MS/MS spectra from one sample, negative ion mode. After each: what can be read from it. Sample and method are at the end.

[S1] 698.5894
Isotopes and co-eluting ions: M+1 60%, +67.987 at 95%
strong (>30%): 652.5908 [C40H78NO5- loss of CH2O2]
medium (5-30%): 355.3224 [C22H43O3-] 521.6381 309.3171 [C21H41O-] 398.3619 [C24H48NO3-] 296.9787 312.3152 188.0509 84.9267
-> Ion C41H80NO7-, likely [M+HCOO]- of C40H79NO5; structure open. A better scan would help confirm this. tR 538 s. Collision energy 35.

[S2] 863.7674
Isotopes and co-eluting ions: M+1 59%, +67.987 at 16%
strong (>30%): 299.2573 [C18H35O3-] 863.7670 [C54H103O7- (precursor)]
medium (5-30%): 281.2466 [C18H33O2-] 581.5120 [C36H69O5-] 563.5022 [C36H67O4-]
-> Best ion formula, uncertain: C54H103O7-. tR 537 s. Collision energy 35.
Candidates for C54H104O7 [M-H]-, with the chance of each: CCCCCCC(O)CCCCCCCCCCC(=O)OC(CCCCCC)CCCCCCCCCCC(=O)OC(CCCCCC)CCCCCCCCCCC(=O)O 0.26; none of these 0.74

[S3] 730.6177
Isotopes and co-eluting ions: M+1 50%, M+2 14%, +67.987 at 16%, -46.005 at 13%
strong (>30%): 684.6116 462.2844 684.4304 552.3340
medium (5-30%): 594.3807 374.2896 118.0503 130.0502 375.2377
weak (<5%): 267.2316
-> Best ion formula, uncertain: C42H84NO8-. Another ion of the same compound would help confirm this. Some main peaks are unassigned, so the spectrum may be mixed. tR 545 s. Collision energy 35.

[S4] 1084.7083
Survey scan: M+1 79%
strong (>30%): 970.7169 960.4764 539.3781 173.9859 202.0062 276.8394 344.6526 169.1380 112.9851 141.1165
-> Composition C56H103NNaO17-; not identified further. Another ion of the same compound would help confirm this. Some main peaks are unassigned, so the spectrum may be mixed. tR 536 s. Collision energy 35.

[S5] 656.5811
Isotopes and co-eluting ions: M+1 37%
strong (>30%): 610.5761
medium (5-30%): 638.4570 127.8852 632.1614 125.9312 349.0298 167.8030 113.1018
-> Best ion formula, uncertain: C39H78NO6-. tR 534 s. Collision energy 35.

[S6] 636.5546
strong (>30%): 309.2784 [C20H37O2-] 591.5332 [C38H71O4- loss of CH3NO]
medium (5-30%): 281.2472 [C18H33O2-] 299.2576 [C18H35O3-]
-> Best ion formula, uncertain: C39H74NO5-. A better scan would help confirm this. tR 525 s. Collision energy 35.

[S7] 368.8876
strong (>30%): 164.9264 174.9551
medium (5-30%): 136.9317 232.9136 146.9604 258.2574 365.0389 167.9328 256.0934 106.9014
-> Likely inorganic or metal-containing ion. The spectrum may be mixed. tR 526 s. Collision energy 35.

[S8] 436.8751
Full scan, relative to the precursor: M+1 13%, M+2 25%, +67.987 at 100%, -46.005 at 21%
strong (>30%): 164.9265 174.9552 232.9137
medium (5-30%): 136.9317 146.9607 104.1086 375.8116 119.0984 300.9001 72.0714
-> Likely inorganic or metal-containing ion. tR 547 s. Collision energy 35.

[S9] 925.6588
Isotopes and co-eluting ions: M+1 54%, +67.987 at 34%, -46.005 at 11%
strong (>30%): 112.9849 [C2H2NaO4-] 797.6512
medium (5-30%): 168.0423 819.5803
weak (<5%): 357.1295
-> Best ion formula, uncertain: C49H95N2NaO10P-. Another ion of the same compound would help confirm this. tR 539 s. Collision energy 35.

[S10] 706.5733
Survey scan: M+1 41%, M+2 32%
strong (>30%): 670.6021 [C40H80NO6- loss of HCl]
medium (5-30%): 374.2923 [C20H40NO5-] 706.5790 [C40H81ClNO6- (precursor)] 130.0511 [C5H8NO3-]
weak (<5%): 118.0511 [C4H8NO3-] 267.2339 [C17H31O2-]
-> A weak lead: Cer 40:0;O5, C40H81NO6, [M+Cl]-. Another ion of the same compound would help confirm this. tR 523 s. Collision energy 35.

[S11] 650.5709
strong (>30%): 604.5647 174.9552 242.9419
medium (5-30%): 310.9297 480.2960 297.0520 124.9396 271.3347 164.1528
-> Best ion formula, uncertain: C40H76NO5-. Some main peaks are unassigned, so the spectrum may be mixed. The spectrum may be mixed. tR 542 s. Collision energy 35.

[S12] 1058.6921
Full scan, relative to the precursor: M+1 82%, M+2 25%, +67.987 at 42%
strong (>30%): 944.7010 112.9850 [C2H2NaO4-] 616.9147 897.1205 885.5562 [C45H82NaO15-] 335.2587 335.2360
medium (5-30%): 966.6892 421.1985 743.5959
-> Best ion formula, uncertain: C54H101NNaO17-. Another ion of the same compound would help confirm this. tR 536 s. Collision energy 35.

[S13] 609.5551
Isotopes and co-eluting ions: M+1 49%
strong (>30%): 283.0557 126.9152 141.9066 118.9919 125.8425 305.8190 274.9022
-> Likely inorganic or metal-containing ion. tR 533 s. Collision energy 35.

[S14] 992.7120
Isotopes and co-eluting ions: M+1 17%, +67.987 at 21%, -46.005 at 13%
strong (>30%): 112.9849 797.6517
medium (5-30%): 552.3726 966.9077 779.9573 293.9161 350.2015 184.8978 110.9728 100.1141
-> Best ion formula, uncertain: C53H100NO15-. What was isolated is the M+2 isotope of that ion. tR 536 s. Collision energy 35.

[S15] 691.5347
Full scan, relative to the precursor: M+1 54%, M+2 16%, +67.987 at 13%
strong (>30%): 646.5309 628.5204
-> Likely inorganic or metal-containing ion. A better scan would help confirm this. tR 551 s. Collision energy 35.

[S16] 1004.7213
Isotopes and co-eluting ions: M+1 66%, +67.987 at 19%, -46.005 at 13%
strong (>30%): 958.7154 [C53H100NO13- loss of CH2O2]
medium (5-30%): 378.6675 709.0940 930.0276 724.0768 412.6609 296.2900 160.9311 206.1588
weak (<5%): 156.8626
-> Composition C54H102NO15-; not identified further. A better scan would help confirm this. tR 552 s. Collision energy 35.

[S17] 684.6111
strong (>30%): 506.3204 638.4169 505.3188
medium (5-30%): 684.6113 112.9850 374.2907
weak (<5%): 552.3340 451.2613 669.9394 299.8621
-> Best ion formula, uncertain: C41H82NO6-. A better scan would help confirm this. Some main peaks are unassigned, so the spectrum may be mixed. The spectrum may be mixed. tR 543 s. Collision energy 35.

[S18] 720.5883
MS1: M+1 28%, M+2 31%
strong (>30%): 684.6174 [C41H82NO6- loss of HCl] 374.2919 [C20H40NO5-]
medium (5-30%): 720.5944 [C41H83ClNO6- (precursor)] 674.5688 628.5251
weak (<5%): 130.0509 [C5H8NO3-]
-> A weak lead: Cer 41:0;O5, C41H83NO6, [M+Cl]-. tR 543 s. Collision energy 35.

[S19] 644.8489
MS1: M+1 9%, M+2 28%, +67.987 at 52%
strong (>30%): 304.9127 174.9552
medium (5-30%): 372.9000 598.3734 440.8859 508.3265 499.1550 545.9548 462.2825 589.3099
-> Likely inorganic or metal-containing ion. tR 550 s. Collision energy 35.

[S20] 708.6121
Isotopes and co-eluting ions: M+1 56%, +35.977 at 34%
strong (>30%): 662.6120 [C42H80NO4- loss of CH2O2]
medium (5-30%): 632.6017 [C41H78NO3- loss of C2H4O3] 390.3757 [C26H48NO-] 364.3581 [C24H46NO-] 259.2162 164.9278 633.5791 [C41H77O4- loss of C2H5NO2]
weak (<5%): 146.9615 280.8071 165.0482
-> A weak lead: Cer 42:2;O3, C42H81NO4, [M+HCOO]-. tR 529 s. Collision energy 35.

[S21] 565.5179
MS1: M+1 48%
strong (>30%): 283.2631 [C18H35O2-] 565.5187 [C36H69O4- (precursor)]
medium (5-30%): 445.3441 172.0860 427.1039 120.0993 299.2592 [C18H35O3-] 512.9992 97.9227 85.0756
-> Ion C36H69O4-, likely [M-H]- of C36H70O4; structure open. tR 525 s. Collision energy 35.
Candidates for C36H70O4 [M-H]-, with the chance of each: 2-octadecanoyloxyoctadecanoic acid, CCCCCCCCCCCCCCCCCC(=O)OC(CCCCCCCCCCCCCCCC)C(=O)O 0.14; 6-octadecanoyloxyoctadecanoic acid, CCCCCCCCCCCCCCCCCC(=O)OC(CCCCCCCCCCCC)CCCCC(=O)O 0.10; 16-octadecanoyloxyoctadecanoic acid, CCCCCCCCCCCCCCCCCC(=O)OC(CC)CCCCCCCCCCCCCCC(=O)O 0.07; 5-octadecanoyloxyoctadecanoic acid, CCCCCCCCCCCCCCCCCC(=O)OC(CCCCCCCCCCCCC)CCCC(=O)O 0.06; 10-octadecanoyloxyoctadecanoic acid, CCCCCCCCCCCCCCCCCC(=O)OC(CCCCCCCC)CCCCCCCCC(=O)O 0.05; none of these 0.58

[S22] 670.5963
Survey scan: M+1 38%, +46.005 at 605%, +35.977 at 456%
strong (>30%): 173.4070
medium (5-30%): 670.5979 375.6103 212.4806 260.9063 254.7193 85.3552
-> Best ion formula, uncertain: C40H80NO6-. A better scan would help confirm this. Some main peaks are unassigned, so the spectrum may be mixed. tR 525 s. Collision energy 35.

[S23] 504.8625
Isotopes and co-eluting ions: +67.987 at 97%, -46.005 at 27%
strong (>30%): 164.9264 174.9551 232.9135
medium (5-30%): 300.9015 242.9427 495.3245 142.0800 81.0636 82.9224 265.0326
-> Likely inorganic or metal-containing ion. tR 534 s. Collision energy 35.

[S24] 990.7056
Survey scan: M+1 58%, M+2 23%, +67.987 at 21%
strong (>30%): 944.6992 [C52H98NO13- loss of CH2O2]
weak (<5%): 620.5963 [C40H78NO3-] 764.6361 [C46H86NO7-]
-> Best ion formula, uncertain: C53H100NO15-. A better scan would help confirm this. tR 535 s. Collision energy 35.

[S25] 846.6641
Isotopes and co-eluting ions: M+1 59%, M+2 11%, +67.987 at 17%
strong (>30%): 800.6599 [C46H90NO9- loss of CH2O2] 638.6069 [C40H80NO4-]
medium (5-30%): 786.6528 702.2825 317.0739 639.0082 261.8716 478.2024 289.7167 352.6845
-> Best ion formula, uncertain: C47H92NO11-. A better scan would help confirm this. tR 531 s. Collision energy 35.

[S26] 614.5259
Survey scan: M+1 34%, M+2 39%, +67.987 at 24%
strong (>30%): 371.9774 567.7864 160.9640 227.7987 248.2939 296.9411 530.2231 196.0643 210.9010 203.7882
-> Likely inorganic or metal-containing ion. tR 538 s. Collision energy 35.

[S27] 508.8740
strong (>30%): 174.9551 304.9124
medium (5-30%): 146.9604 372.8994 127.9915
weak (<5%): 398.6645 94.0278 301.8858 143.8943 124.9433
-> Likely inorganic or metal-containing ion. The spectrum may be mixed. tR 532 s. Collision energy 35.

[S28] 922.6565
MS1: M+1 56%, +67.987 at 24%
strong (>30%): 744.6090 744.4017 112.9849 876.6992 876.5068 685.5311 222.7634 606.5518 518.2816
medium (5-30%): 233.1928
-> Best ion formula, uncertain: C52H93NO10P-. A better scan would help confirm this. Some main peaks are unassigned, so the spectrum may be mixed. tR 549 s. Collision energy 35.

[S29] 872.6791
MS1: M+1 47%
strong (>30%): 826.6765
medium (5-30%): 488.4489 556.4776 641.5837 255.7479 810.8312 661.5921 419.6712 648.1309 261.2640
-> Best ion formula, uncertain: C49H94NO11-. A better scan would help confirm this. tR 532 s. Collision energy 35.

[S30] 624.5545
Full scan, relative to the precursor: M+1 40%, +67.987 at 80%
strong (>30%): 578.5502 [C37H72NO3- loss of CH2O2]
medium (5-30%): 356.7254 283.1541 [C15H23O5-] 129.1322 379.8210 506.0044 234.2326 287.6894 101.1090
-> Best ion formula, uncertain: C38H74NO5-. tR 538 s. Collision energy 35.

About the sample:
Organism or sample type: Homo sapiens
Instrument: Obitrap ID-X Tribrid
Study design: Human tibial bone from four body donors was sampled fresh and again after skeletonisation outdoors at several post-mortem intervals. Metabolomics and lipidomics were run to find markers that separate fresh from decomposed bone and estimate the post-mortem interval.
Sample: clinical group: deceased body donor; method: HILIC, negative ESI, metabolomics; time: 790 days post-mortem; decomposition stage: Skeletonised; material: tibial bone
Study: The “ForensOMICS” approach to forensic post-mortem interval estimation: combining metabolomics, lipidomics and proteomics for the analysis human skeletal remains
